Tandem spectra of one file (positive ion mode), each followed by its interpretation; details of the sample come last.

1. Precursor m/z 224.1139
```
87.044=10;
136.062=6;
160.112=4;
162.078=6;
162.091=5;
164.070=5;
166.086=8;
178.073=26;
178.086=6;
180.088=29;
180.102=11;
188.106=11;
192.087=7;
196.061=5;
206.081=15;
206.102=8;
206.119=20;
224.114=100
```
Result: Tentative composition C9H14N5O2+. A better scan would help confirm this. Eluted at 27 s.

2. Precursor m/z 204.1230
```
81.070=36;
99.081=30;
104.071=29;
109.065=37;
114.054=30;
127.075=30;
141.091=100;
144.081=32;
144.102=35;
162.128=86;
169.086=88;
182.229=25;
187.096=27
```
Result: Tentative composition C9H18NO4+. Estimated probability 0.84. Eluted at 40 s.
Peak formulas, by exact mass: 187.096 C9H15O4+ (loss of NH3) | 169.086 C9H13O3+ (loss of H2O + NH3) | 141.091 C8H13O2+ (loss of CH5NO2) | 127.075 C7H11O2+ (loss of C2H7NO2) | 109.065 C7H9O+ (loss of C2H9NO3) | 99.081 C6H11O+ | 81.070 C6H9+

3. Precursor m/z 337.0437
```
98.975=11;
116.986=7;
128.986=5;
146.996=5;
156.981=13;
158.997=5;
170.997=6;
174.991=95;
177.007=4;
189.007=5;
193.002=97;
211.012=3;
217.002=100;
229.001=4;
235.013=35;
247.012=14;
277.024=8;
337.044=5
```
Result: Likely metal adduct ion. Estimated probability 0.84. Eluted at 24 s.

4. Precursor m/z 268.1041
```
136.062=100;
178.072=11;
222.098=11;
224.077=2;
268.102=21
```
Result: Tentatively Adenosine, Nc1ncnc2c1ncn2C1OC(CO)C(O)C1O (C10H13N5O4, [M+H]+). Estimated probability 0.68. Eluted at 28 s.
Peak formulas, by exact mass: 268.102 C10H14N5O4+ (precursor) | 222.098 C9H12N5O2+ (loss of CH2O2) | 178.072 C7H8N5O+ (loss of C3H6O3) | 136.062 C5H6N5+
Chance of each structure for C10H13N5O4 [M+H]+: Adenosine, Nc1ncnc2c1ncn2C1OC(CO)C(O)C1O, p=0.68 | something else, p=0.32

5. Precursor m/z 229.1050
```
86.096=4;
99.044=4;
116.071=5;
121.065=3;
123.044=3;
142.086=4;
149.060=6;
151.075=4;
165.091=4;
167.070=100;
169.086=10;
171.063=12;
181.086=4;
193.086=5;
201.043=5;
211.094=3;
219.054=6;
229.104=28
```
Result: C11H17O5+; most likely C11H16O5 as [M+H]+. No structure assigned. Estimated probability 0.80. Eluted at 38 s.
Peak formulas, by exact mass: 229.104 C11H17O5+ (precursor) | 193.086 C11H13O3+ (loss of 2 H2O) | 169.086 C9H13O3+ (loss of C2H4O2) | 167.070 C9H11O3+ (loss of C2H6O2) | 165.091 C10H13O2+ (loss of CH2O2 + H2O) | 149.060 C9H9O2+ (loss of C2H8O3) | 99.044 C5H7O2+

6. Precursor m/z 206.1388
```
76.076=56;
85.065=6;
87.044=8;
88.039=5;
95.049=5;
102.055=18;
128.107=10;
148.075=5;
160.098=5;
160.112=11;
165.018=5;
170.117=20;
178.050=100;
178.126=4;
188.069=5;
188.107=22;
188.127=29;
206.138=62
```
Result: [M+H]+ of C9H19NO4, probably Dexpanthenol, CC(C)(CO)C(O)C(=O)NCCCO. Eluted at 36 s.

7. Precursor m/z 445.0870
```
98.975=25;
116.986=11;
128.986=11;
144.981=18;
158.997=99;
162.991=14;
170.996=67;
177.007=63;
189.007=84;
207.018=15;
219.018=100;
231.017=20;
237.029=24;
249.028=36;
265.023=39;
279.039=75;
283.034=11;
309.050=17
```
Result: Losses from the precursor: C6H10O5 to 283.034, C6H12O6 to 265.023. Eluted at 20 s.

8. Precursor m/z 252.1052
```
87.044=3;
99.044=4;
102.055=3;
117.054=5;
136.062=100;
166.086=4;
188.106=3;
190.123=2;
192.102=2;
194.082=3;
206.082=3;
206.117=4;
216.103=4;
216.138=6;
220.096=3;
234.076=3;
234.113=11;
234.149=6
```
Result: No confident match or formula. Eluted at 27 s.

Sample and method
Study organism: Homo sapiens
MS platform: Q Exactive
This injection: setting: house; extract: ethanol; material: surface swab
Data set: Homechem LCMS data
